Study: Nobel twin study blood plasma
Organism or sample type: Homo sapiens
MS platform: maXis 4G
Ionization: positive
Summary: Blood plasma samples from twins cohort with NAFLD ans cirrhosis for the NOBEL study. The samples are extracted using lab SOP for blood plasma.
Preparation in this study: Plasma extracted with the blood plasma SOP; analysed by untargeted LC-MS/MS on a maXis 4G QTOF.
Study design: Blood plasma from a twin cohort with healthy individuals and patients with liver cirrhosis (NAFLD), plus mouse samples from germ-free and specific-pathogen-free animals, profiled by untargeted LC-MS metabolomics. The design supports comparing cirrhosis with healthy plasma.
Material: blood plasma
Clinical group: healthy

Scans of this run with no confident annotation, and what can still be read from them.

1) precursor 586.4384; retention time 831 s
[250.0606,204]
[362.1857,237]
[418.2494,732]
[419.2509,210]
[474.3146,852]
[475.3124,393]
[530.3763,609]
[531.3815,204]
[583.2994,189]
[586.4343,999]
Tentative composition C38H56N3O2+. A better scan would help confirm this.

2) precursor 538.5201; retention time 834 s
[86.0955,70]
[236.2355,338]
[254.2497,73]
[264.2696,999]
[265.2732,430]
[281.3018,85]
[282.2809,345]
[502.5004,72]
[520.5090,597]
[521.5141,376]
Tentative composition C34H68NO3+. A better scan would help confirm this.

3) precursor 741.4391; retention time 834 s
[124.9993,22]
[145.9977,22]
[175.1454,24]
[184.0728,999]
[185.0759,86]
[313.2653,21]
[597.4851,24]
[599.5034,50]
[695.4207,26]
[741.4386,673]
Likely siloxane background ion. A better scan would help confirm this.

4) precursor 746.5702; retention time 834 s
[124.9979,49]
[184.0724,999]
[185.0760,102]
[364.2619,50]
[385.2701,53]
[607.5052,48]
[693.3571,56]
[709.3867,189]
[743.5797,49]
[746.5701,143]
Ion C41H81NO8P+, likely [M+H]+ of C41H80NO8P; structure open.
Assigned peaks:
- 746.5701: C41H81NO8P+ (precursor)
- 607.5052: C34H72O6P+ loss of C7H9NO2
- 385.2701: C18H42O6P+
- 364.2619: C25H34NO+
- 184.0724: C5H15NO4P+

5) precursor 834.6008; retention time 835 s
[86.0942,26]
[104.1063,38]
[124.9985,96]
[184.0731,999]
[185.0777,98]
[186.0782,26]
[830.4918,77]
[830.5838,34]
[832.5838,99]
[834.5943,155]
Ion C48H85NO8P+, likely [M+H]+ of C48H84NO8P; structure open. A better scan would help confirm this.
Assigned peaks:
- 834.5943: C48H85NO8P+ (precursor)
- 184.0731: C5H15NO4P+
- 124.9985: C2H6O4P+

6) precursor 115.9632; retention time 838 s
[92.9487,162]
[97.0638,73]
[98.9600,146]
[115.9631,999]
Likely inorganic or metal-containing ion. A better scan would help confirm this.

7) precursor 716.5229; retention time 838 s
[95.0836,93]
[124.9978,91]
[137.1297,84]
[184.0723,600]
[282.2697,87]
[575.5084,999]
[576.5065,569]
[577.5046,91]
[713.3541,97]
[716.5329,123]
Composition C39H75NO8P+; not identified further.

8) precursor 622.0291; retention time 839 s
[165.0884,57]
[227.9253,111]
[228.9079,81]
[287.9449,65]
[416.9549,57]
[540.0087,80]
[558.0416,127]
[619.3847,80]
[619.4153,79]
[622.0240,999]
No confident formula. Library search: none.
